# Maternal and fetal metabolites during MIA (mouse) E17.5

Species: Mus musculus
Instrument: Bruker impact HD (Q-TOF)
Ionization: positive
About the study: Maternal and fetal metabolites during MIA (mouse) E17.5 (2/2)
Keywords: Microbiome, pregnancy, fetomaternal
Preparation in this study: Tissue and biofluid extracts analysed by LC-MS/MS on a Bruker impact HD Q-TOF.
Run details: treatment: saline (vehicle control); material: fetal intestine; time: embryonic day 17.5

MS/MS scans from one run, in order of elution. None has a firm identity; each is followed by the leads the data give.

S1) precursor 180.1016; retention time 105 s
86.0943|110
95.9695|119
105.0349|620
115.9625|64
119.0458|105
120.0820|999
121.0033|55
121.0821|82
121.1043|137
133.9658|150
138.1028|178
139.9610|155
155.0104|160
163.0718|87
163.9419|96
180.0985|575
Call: Fragments with one fitting formula: 138.1028 C7H12N3+, 120.0820 C8H10N+.

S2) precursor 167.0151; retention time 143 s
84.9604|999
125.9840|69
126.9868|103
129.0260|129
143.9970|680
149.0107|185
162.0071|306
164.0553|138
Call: Probably not a sample metabolite as such: manganese adduct ion, MnC6H10NO+.

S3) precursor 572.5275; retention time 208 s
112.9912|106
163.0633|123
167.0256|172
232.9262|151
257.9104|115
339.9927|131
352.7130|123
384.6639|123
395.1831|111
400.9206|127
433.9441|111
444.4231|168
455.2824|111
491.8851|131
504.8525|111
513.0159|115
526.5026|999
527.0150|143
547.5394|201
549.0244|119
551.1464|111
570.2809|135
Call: No annotation.
